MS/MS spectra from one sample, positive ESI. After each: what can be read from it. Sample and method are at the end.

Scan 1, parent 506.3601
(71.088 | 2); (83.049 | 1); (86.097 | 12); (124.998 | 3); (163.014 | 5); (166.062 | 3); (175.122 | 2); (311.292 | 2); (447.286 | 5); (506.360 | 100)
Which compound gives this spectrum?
The ion is C26H53NO6P+. Class: Glycerophospholipids. Confidence 0.92.
Assigned peaks: 83.049: C5H7O+; 86.097: C5H12N+; 166.062: C5H13NO3P+; 447.286: C23H44O6P+ loss of C3H9N; 506.360: C26H53NO6P+ (precursor)

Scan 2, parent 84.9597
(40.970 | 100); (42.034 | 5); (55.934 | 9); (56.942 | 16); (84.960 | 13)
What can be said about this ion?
Reads as inorganic or metal-containing ion. Confidence 0.80.

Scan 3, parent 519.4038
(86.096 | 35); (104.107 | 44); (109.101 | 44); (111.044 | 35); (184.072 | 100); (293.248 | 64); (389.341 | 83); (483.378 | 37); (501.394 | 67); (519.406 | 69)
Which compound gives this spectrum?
Precursor loses H2O to 501.394. Small ions: 111.044 C6H7O2+, 109.101 C8H13+, 104.107 C5H14NO+, 86.096 C5H12N+. Possible markers: 104.107 (choline).

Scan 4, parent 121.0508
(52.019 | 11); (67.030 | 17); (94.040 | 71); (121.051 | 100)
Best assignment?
[M+H]+ of C5H4N4, probably Purine, c1ncc2nc[nH]c2n1. Confidence 0.85.
Assigned peaks: 52.019: C3H2N+ loss of C2H3N3; 67.030: C3H3N2+ loss of C2H2N2; 94.040: C4H4N3+ loss of HCN; 121.051: C5H5N4+ (precursor)
Possible structures for C5H4N4 [M+H]+ (probability): Purine, c1ncc2nc[nH]c2n1: 85%; none of these: 15%

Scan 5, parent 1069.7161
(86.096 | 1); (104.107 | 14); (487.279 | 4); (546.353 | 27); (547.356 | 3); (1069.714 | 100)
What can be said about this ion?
The ion is C52H108N2NaO14P2+.

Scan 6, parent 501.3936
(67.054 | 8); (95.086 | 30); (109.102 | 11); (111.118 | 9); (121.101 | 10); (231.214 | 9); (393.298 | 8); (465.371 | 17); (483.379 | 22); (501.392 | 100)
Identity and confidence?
Best ion formula, uncertain: C32H53O4+.

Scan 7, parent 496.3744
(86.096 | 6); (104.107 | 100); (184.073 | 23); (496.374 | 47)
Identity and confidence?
Likely the lipid LPC O-17:0 (C25H54NO6P, [M+H]+). Confidence 0.80.
Assigned peaks: 86.096: C5H12N+; 104.107: C5H14NO+; 184.073: C5H15NO4P+; 496.374: C25H55NO6P+ (precursor)

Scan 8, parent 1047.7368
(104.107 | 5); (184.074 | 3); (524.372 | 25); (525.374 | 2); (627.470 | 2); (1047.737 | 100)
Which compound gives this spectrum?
The ion is C52H109N2O14P2+.

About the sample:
Species: Homo sapiens
Mass spectrometer: 6545 Q-TOF LC/MS
Sample: dose: 05 uL injection
Study: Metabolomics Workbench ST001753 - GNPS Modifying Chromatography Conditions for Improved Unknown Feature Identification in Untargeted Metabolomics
Keywords: GNPS
